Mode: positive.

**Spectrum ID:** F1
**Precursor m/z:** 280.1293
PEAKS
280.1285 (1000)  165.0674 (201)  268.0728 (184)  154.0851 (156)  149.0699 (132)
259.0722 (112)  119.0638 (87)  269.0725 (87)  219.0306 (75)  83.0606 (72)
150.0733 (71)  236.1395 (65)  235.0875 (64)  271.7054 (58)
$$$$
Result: Neutral losses: CO2 to 236.1395. By mass alone: 83.0606 C4H7N2+. Observed at 120 s.

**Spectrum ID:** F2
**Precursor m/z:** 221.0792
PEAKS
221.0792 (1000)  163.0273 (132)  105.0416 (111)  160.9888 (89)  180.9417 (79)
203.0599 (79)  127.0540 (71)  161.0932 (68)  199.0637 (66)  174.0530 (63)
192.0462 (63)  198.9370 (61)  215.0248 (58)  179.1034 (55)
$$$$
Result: Tentative composition C10H14NaO4+. A better scan would help confirm this. Observed at 120 s.

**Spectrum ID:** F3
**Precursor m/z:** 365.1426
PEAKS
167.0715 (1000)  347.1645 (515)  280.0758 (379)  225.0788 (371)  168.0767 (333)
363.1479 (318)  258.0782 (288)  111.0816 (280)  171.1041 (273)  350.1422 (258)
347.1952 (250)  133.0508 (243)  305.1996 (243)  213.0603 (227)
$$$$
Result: By mass alone: 133.0508 C6H5N4+. Observed at 121 s.

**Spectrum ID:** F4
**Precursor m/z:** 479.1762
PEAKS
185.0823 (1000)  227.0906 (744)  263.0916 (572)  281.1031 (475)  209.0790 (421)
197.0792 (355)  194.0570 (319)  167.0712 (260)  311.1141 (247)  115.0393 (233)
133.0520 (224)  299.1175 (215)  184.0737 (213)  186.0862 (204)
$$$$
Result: The ion is C20H31O13+. A better scan would help confirm this. Observed at 122 s.

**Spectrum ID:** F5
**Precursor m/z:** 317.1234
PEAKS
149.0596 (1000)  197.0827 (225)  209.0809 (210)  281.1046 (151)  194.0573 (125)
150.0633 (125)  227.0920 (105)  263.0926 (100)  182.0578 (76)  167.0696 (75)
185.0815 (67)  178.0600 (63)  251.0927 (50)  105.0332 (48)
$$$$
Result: Ion C14H21O8+, likely [M+H]+ of C14H20O8; structure open. (p = 0.89). Observed at 124 s.
Assigned peaks: 227.0920 C11H15O5+ loss of C3H6O3; 209.0809 C11H13O4+; 194.0573 C10H10O4+•; 185.0815 C9H13O4+; 167.0696 C9H11O3+; 149.0596 C9H9O2+; 105.0332 C7H5O+

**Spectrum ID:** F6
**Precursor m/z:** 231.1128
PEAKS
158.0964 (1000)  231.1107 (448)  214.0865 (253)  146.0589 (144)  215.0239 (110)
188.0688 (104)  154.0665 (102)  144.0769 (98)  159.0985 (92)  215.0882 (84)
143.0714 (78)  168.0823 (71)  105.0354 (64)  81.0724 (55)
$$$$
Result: Ion C13H15N2O2+, likely [M+H]+ of C13H14N2O2; structure open. (p = 0.79). Observed at 124 s.
Assigned peaks: 231.1107 C13H15N2O2+ (precursor); 214.0865 C13H12NO2+ loss of NH3; 158.0964 C11H12N+ loss of C2H3NO2
Candidates for C13H14N2O2 [M+H]+, with the chance of each: 0.34 Tetrahydroharman-3-carboxylic acid, CC1NC(C(=O)O)Cc2c1[nH]c1ccccc21; 0.66 something else

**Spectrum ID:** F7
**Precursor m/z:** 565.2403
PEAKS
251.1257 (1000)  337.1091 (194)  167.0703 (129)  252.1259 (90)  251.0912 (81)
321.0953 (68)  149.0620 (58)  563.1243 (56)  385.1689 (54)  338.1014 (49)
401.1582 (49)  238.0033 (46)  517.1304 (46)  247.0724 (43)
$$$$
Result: Tentative composition C30H38NaO9+. A better scan would help confirm this. (p = 0.77). Observed at 126 s.
Assigned peaks: 321.0953 C14H18NaO7+; 251.1257 C12H20NaO4+; 251.0912 C13H15O5+; 247.0724 C15H12NaO2+; 167.0703 C9H11O3+
Candidates for C30H38O9 [M+Na]+, with the chance of each: 0.16 7-Deacetoxy-7-Oxokhivorin, CC(=O)OC1CC(OC(C)=O)C2(C)C(CC(=O)C3(C)C2CCC2(C)C(c4ccoc4)OC(=O)C4OC423)C1(C)C; 0.84 something else

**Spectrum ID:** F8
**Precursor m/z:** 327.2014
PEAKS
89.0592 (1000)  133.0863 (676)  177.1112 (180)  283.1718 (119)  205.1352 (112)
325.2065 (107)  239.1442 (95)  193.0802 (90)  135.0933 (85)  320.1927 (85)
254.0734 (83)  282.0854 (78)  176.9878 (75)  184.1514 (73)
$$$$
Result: By mass alone: 133.0863 C6H13O3+, 89.0592 C4H9O2+. Observed at 127 s.

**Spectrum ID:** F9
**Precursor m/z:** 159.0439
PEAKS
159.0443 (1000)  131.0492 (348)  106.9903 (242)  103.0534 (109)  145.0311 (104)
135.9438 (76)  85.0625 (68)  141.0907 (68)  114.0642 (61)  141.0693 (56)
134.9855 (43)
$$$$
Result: Tentative composition C10H7O2+. Observed at 127 s.

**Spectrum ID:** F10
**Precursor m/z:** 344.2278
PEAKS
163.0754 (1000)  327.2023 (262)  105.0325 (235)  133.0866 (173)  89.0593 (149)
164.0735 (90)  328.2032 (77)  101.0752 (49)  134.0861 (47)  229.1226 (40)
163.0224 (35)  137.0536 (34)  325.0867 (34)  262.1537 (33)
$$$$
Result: [M+NH4]+ of C14H30O8; best candidate, uncertain: heptaethylene glycol, OCCOCCOCCOCCOCCOCCOCCO. A better scan would help confirm this. (p = 0.52). Observed at 128 s.
Assigned peaks: 327.2023 C14H31O8+ loss of NH3; 163.0754 C10H11O2+; 133.0866 C6H13O3+; 105.0325 C7H5O+; 89.0593 C4H9O2+
Candidates for C14H30O8 [M+NH4]+, with the chance of each: 0.52 heptaethylene glycol, OCCOCCOCCOCCOCCOCCOCCO; 0.48 something else

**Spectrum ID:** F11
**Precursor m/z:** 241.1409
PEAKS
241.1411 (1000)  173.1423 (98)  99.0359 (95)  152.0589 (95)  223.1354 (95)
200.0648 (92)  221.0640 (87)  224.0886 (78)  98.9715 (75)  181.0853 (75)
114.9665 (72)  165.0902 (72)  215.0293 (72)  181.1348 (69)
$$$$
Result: Tentative composition C11H22NaO4+. A better scan would help confirm this. Observed at 129 s.

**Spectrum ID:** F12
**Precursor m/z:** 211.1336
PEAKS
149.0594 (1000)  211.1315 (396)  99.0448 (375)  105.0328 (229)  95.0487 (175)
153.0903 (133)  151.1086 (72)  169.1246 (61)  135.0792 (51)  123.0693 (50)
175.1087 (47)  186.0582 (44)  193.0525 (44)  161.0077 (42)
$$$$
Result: Ion C12H19O3+, likely [M+H]+ of C12H18O3; structure open. A better scan would help confirm this. (p = 0.89). Observed at 130 s.
Assigned peaks: 211.1315 C12H19O3+ (precursor); 153.0903 C9H13O2+ loss of C3H6O; 149.0594 C9H9O2+ loss of C3H10O; 105.0328 C7H5O+; 99.0448 C5H7O2+; 95.0487 C6H7O+

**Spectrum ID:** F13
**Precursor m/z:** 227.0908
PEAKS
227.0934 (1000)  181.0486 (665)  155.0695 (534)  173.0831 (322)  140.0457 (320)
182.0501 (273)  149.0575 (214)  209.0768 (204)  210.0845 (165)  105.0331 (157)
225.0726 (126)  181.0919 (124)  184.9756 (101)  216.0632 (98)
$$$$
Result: Neutral losses: C2H6O to 181.0486. By mass alone: 140.0457 C5H6N3O2+. Observed at 132 s.

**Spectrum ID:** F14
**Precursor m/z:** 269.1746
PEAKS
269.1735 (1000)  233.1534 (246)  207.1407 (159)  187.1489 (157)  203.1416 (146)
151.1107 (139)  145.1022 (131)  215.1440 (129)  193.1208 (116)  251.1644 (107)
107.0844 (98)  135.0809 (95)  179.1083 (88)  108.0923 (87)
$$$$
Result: The ion is C15H25O4+. Observed at 132 s.

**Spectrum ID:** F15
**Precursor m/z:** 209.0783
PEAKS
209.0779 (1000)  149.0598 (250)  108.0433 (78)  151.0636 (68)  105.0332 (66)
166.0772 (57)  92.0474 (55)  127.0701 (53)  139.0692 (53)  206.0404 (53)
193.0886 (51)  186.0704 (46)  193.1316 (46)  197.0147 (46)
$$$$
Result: Tentative composition C9H14NaO4+. A better scan would help confirm this. Observed at 133 s.

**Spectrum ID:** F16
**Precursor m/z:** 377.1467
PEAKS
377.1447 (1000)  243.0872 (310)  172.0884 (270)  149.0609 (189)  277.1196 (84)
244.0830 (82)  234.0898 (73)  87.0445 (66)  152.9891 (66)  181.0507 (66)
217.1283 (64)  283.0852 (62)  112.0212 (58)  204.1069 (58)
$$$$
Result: [M+H]+ of C17H20N4O6; best candidate, uncertain: Riboflavin, Cc1cc2nc3c(=O)[nH]c(=O)nc-3n(CC(O)C(O)C(O)CO)c2cc1C. Observed at 136 s.

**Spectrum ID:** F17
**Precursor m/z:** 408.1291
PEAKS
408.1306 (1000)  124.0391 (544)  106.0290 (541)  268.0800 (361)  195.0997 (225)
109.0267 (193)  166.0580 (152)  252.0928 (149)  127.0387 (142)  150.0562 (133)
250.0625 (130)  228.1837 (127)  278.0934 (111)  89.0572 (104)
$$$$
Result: Tentative composition C19H22NO9+. A better scan would help confirm this. Observed at 136 s.

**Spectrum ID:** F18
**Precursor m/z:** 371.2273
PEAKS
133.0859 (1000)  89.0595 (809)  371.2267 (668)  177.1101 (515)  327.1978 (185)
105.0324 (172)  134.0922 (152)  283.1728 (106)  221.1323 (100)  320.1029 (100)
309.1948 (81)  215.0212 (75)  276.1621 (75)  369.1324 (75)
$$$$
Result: The ion is C16H35O9+. A better scan would help confirm this. (p = 0.93). Observed at 137 s.
Assigned peaks: 371.2267 C16H35O9+ (precursor); 133.0859 C6H13O3+; 89.0595 C4H9O2+

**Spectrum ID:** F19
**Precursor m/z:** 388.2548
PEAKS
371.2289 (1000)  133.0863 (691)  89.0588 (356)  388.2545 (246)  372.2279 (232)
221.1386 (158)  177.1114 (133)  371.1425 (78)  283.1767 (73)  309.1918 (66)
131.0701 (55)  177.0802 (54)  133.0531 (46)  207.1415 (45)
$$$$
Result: Tentative composition C16H38NO9+. A better scan would help confirm this. Observed at 138 s.

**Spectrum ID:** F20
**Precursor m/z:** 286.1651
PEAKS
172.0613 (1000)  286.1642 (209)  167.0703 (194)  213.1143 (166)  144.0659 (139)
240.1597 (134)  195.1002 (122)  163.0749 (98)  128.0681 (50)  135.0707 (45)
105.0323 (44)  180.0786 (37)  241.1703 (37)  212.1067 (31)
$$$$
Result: Ion C14H24NO5+, likely [M+H]+ of C14H23NO5; structure open. A better scan would help confirm this. (p = 0.90). Observed at 138 s.
Assigned peaks: 286.1642 C14H24NO5+ (precursor); 240.1597 C13H22NO3+ loss of CH2O2; 213.1143 C14H15NO+•; 172.0613 C7H10NO4+; 167.0703 C9H11O3+; 144.0659 C6H10NO3+

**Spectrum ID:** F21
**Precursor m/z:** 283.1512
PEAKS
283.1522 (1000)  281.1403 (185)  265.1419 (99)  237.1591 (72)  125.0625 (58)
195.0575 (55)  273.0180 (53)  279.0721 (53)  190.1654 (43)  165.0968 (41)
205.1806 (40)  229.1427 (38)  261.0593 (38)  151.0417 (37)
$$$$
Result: Not annotated. Observed at 140 s.

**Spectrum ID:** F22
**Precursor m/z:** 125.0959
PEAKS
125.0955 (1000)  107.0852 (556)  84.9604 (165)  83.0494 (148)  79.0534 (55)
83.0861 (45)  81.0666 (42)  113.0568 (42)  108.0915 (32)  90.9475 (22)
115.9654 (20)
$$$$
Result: Ion C8H13O+, likely [M+H]+ of C8H12O; structure open. (p = 0.87). Observed at 141 s.
Assigned peaks: 125.0955 C8H13O+ (precursor); 107.0852 C8H11+ loss of H2O; 83.0861 C6H11+ loss of C2H2O; 83.0494 C5H7O+ loss of C3H6; 79.0534 C6H7+ loss of C2H6O
Candidates for C8H12O [M+H]+, with the chance of each: 0.12 3,6-dimethylcyclohex-3-en-1-one, CC1=CCC(C)C(=O)C1; 0.12 6-Methyl-3,5-heptadien-2-one, CC(=O)C=CC=C(C)C; 0.05 4,6-dimethylcyclohex-3-en-1-one, CC1=CCC(=O)C(C)C1; 0.03 3,5,5-trimethyl-2-cyclopenten-1-one, CC1=CC(=O)C(C)(C)C1; 0.68 something else

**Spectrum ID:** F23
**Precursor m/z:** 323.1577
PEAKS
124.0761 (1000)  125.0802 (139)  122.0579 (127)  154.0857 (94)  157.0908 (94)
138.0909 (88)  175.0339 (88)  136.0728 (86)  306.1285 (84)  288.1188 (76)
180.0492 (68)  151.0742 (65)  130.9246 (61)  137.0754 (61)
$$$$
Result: By mass alone: 138.0909 C8H12NO+, 124.0761 C7H10NO+. Observed at 142 s.

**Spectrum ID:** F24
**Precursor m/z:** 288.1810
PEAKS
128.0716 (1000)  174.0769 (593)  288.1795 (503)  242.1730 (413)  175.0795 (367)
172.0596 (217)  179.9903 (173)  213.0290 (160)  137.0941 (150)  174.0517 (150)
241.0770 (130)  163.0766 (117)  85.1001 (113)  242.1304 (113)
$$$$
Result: Tentative composition C14H26NO5+. Observed at 144 s.

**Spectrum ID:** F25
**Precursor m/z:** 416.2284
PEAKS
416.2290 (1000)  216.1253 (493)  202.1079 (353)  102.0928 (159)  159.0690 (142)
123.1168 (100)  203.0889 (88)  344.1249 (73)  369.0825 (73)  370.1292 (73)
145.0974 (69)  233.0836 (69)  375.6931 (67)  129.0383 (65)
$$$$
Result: The ion is C20H34NO8+. A better scan would help confirm this. Observed at 144 s.

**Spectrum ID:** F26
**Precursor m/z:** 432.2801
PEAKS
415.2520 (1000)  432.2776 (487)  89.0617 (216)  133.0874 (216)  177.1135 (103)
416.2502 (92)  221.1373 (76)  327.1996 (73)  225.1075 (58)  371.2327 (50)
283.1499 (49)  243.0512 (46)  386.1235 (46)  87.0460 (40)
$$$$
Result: Tentative composition C18H42NO10+. This ion alone may not settle the call. (p = 0.74). Observed at 145 s.
Assigned peaks: 432.2776 C18H42NO10+ (precursor); 416.2502 C17H38NO10+ loss of CH4; 415.2520 C18H39O10+ loss of NH3; 221.1373 C10H21O5+

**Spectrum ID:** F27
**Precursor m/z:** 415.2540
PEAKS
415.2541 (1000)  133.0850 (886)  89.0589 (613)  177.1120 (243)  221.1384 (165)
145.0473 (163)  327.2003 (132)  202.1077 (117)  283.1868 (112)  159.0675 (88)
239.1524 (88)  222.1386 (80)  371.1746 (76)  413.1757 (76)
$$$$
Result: [M+H]+ of C18H38O10, probably Nonaethylene glycol, OCCOCCOCCOCCOCCOCCOCCOCCOCCO. (p = 0.82). Observed at 146 s.
Assigned peaks: 415.2541 C18H39O10+ (precursor); 327.2003 C14H31O8+ (piece *OCCOCCOCCOCCOCCOCCOCCO); 221.1384 C10H21O5+ (piece *CCOCCOCCOCCOCCO); 177.1120 C8H17O4+ (piece *CCOCCOCCOCCO); 133.0850 C6H13O3+ (piece *CCOCCOCCO); 89.0589 C4H9O2+ (piece *CCOCCO)
Candidates for C18H38O10 [M+H]+, with the chance of each: 0.82 Nonaethylene glycol, OCCOCCOCCOCCOCCOCCOCCOCCOCCO; 0.05 OCCOCCOCCOCC(COCCO)COCCOCCOCCO; 0.13 something else

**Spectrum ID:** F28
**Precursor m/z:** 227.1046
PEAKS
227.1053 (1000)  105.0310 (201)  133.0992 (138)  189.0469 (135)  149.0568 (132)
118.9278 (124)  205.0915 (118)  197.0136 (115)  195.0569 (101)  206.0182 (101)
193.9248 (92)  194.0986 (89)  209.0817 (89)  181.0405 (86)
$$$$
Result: Tentative composition C13H16NaO2+. Observed at 146 s.

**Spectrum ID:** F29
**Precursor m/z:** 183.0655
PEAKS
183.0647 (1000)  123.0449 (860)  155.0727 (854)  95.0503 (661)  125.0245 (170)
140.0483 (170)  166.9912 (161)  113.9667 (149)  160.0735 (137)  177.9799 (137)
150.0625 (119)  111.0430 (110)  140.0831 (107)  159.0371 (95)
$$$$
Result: [M+H]+ of C9H10O4; best candidate, uncertain: Syringaldehyde, COc1cc(C=O)cc(OC)c1O. Observed at 147 s.

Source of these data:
Species: Homo sapiens
Acquired on: maXis
Sample: material: feces
Dataset: Danone fermentation study
